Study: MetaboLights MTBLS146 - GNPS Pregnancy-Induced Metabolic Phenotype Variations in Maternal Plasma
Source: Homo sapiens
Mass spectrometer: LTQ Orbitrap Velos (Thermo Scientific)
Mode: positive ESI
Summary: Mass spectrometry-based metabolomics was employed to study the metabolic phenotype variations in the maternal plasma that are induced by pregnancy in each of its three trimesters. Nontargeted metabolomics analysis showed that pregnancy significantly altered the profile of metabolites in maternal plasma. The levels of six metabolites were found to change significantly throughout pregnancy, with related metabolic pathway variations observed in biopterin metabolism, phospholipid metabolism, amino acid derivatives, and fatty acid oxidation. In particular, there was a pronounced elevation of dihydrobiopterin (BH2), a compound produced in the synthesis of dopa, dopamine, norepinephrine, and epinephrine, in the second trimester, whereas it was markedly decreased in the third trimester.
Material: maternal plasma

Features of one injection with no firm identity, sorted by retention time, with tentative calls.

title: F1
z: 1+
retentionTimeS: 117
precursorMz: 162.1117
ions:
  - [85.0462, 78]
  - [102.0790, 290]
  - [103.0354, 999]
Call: Composition C7H16NO3+; not identified further. A better scan would help confirm this. Much of the strong signal is not assigned to this ion.

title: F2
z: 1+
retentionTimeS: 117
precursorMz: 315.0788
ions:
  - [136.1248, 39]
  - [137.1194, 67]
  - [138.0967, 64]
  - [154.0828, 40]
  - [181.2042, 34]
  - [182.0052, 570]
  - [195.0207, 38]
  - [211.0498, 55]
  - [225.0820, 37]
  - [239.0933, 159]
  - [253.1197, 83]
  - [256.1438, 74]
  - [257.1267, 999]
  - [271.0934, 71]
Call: Best ion formula, uncertain: C10H16N2NaO8+. A better scan would help confirm this. Much of the strong signal is not assigned to this ion.

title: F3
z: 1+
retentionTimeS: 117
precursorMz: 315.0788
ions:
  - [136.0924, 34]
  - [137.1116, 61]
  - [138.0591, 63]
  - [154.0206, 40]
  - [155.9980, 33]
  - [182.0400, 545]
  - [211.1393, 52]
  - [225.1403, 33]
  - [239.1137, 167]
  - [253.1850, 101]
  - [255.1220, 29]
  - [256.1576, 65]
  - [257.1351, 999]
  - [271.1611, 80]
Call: Best ion formula, uncertain: C10H16N2NaO8+. A better scan would help confirm this. Much of the strong signal is not assigned to this ion.

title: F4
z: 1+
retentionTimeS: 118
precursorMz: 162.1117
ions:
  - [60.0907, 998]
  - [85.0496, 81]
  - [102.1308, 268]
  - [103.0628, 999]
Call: Best ion formula, uncertain: C7H16NO3+. A better scan would help confirm this. Much of the strong signal is not assigned to this ion.

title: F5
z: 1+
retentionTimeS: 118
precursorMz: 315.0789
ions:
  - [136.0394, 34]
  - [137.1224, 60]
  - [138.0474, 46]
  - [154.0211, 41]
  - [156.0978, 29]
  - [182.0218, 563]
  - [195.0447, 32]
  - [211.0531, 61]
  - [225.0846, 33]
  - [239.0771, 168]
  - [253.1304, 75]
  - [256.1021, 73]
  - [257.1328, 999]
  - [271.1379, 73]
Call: Composition C10H16N2NaO8+; not identified further. A better scan would help confirm this. Much of the strong signal is not assigned to this ion.

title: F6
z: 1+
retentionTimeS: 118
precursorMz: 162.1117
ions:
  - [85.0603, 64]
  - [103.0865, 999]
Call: Best ion formula, uncertain: C7H16NO3+. A better scan would help confirm this. Much of the strong signal is not assigned to this ion.

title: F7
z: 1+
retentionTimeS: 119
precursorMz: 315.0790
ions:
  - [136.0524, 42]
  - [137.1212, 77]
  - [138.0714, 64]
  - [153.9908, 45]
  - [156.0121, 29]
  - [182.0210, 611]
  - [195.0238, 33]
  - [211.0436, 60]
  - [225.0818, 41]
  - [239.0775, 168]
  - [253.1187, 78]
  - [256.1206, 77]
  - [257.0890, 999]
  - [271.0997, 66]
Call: [M+Na]+ of C10H16N2O8, probably EDTA, O=C(O)CN(CCN(CC(=O)O)CC(=O)O)CC(=O)O. A better scan would help confirm this.
Structure candidates for C10H16N2O8 [M+Na]+, most likely first: EDTA, O=C(O)CN(CCN(CC(=O)O)CC(=O)O)CC(=O)O, p=88%; other, p=12%

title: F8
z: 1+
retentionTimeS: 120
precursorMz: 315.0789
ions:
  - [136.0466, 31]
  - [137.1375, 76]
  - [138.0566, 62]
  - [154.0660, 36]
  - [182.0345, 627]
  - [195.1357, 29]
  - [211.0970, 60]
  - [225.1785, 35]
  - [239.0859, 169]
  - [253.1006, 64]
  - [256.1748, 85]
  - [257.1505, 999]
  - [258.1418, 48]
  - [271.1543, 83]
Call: Best ion formula, uncertain: C10H16N2NaO8+. A better scan would help confirm this. Much of the strong signal is not assigned to this ion.

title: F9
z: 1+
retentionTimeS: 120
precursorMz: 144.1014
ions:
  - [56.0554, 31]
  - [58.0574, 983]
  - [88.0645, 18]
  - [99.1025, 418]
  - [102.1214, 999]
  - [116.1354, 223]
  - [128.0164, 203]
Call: Best ion formula, uncertain: C7H14NO2+. A better scan would help confirm this. Much of the strong signal is not assigned to this ion.

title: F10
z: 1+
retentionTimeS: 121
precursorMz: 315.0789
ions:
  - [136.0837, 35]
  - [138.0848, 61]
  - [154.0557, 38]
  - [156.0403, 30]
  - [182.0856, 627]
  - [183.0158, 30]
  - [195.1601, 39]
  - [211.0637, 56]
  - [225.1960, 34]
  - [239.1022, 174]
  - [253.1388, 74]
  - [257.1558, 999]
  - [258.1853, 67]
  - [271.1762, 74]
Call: Composition C10H16N2NaO8+; not identified further. A better scan would help confirm this. Much of the strong signal is not assigned to this ion.

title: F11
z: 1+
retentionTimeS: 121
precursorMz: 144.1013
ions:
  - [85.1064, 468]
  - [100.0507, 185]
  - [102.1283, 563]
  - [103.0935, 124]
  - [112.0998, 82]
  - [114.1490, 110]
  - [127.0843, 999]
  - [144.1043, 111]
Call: Best ion formula, uncertain: C7H14NO2+. A better scan would help confirm this. Much of the strong signal is not assigned to this ion.

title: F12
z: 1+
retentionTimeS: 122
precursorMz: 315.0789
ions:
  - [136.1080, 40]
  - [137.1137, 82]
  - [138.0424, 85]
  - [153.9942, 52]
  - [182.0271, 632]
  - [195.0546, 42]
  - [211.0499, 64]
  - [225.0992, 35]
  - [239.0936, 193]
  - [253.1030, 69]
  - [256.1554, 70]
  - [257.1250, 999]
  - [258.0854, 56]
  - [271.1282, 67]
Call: Best ion formula, uncertain: C10H16N2NaO8+. A better scan would help confirm this. Much of the strong signal is not assigned to this ion.

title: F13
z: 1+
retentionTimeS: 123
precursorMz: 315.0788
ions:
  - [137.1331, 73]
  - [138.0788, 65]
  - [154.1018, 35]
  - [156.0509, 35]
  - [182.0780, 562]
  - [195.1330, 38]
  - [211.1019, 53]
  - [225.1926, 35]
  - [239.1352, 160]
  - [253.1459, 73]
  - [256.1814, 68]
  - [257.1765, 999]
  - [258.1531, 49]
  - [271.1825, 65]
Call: Best ion formula, uncertain: C10H16N2NaO8+. A better scan would help confirm this. Much of the strong signal is not assigned to this ion.

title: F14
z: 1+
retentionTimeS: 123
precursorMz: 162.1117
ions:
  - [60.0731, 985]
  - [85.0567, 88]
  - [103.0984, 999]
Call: Best ion formula, uncertain: C7H16NO3+. A better scan would help confirm this.

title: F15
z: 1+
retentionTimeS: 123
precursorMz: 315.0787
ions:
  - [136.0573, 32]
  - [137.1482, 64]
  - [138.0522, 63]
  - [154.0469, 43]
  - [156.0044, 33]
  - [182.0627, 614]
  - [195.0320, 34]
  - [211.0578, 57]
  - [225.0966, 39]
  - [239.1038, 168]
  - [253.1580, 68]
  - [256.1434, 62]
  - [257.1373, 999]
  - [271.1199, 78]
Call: Best ion formula, uncertain: C10H16N2NaO8+. A better scan would help confirm this. Much of the strong signal is not assigned to this ion.

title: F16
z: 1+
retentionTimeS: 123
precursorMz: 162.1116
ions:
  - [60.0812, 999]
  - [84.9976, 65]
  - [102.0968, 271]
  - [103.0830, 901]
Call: Best ion formula, uncertain: C7H16NO3+. Much of the strong signal is not assigned to this ion.

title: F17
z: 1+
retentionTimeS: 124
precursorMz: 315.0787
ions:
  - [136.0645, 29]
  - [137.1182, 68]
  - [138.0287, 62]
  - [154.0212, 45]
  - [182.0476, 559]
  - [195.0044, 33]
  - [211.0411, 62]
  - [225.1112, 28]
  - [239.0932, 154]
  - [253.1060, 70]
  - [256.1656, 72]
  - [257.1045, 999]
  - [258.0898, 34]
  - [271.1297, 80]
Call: Best ion formula, uncertain: C10H16N2NaO8+. A better scan would help confirm this. Much of the strong signal is not assigned to this ion.

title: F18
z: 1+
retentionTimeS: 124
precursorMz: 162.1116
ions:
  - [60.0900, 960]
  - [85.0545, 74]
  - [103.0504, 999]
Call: Best ion formula, uncertain: C7H16NO3+. A better scan would help confirm this. Much of the strong signal is not assigned to this ion.

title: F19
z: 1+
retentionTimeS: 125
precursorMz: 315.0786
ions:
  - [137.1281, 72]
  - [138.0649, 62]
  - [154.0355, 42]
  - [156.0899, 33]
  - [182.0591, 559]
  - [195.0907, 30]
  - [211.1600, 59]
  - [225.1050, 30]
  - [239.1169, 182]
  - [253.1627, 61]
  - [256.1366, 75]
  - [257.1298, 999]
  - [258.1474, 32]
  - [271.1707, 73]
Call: Best ion formula, uncertain: C10H16N2NaO8+. A better scan would help confirm this. Much of the strong signal is not assigned to this ion.

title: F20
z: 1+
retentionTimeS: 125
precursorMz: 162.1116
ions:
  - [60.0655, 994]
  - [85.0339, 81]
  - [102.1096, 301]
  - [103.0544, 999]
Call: Best ion formula, uncertain: C7H16NO3+. A better scan would help confirm this. Much of the strong signal is not assigned to this ion.

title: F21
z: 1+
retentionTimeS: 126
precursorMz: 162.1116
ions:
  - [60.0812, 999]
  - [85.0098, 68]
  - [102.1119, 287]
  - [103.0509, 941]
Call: Best ion formula, uncertain: C7H16NO3+.

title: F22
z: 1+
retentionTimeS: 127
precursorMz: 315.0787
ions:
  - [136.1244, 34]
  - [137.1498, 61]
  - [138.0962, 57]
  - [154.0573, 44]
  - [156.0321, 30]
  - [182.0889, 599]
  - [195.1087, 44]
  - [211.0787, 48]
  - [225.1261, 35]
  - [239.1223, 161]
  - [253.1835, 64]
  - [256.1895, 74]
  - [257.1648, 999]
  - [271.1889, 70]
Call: Best ion formula, uncertain: C10H16N2NaO8+. A better scan would help confirm this. Much of the strong signal is not assigned to this ion.

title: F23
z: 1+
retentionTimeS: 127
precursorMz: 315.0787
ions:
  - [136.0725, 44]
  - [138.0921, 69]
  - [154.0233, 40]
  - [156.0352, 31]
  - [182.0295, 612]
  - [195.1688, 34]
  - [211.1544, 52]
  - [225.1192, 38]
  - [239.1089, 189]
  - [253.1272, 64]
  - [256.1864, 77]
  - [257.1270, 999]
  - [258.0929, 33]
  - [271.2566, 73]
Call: Best ion formula, uncertain: C10H16N2NaO8+. A better scan would help confirm this. Much of the strong signal is not assigned to this ion.

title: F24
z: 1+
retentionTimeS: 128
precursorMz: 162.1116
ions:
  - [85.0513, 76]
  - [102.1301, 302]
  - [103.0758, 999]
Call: Best ion formula, uncertain: C7H16NO3+.

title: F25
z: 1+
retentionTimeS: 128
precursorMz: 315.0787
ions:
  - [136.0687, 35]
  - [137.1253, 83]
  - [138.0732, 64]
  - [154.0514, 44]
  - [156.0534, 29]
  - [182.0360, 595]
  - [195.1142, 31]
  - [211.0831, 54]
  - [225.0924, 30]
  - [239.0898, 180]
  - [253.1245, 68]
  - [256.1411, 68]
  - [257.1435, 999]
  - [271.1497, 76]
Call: Best ion formula, uncertain: C10H16N2NaO8+. A better scan would help confirm this. Much of the strong signal is not assigned to this ion.

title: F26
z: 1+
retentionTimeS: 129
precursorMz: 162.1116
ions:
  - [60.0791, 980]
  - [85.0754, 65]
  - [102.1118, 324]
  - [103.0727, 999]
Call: Best ion formula, uncertain: C7H16NO3+. A better scan would help confirm this. Much of the strong signal is not assigned to this ion.

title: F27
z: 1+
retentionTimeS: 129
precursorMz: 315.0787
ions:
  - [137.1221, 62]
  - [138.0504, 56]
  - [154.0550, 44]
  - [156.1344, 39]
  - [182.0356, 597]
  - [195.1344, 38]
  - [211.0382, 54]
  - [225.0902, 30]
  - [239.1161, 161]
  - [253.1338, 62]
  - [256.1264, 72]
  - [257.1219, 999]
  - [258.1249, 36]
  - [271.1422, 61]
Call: Best ion formula, uncertain: C10H16N2NaO8+. A better scan would help confirm this. Much of the strong signal is not assigned to this ion.

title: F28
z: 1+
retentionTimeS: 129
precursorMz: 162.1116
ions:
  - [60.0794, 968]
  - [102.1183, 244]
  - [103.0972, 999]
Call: Composition C7H16NO3+; not identified further. A better scan would help confirm this. Much of the strong signal is not assigned to this ion.

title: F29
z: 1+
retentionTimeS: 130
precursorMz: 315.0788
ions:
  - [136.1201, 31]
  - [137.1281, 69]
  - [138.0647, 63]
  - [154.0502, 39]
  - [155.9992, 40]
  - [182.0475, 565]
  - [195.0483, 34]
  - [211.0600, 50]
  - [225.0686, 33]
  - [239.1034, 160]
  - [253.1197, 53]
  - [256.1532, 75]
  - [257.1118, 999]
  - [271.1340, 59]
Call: Best ion formula, uncertain: C10H16N2NaO8+. A better scan would help confirm this. Much of the strong signal is not assigned to this ion.
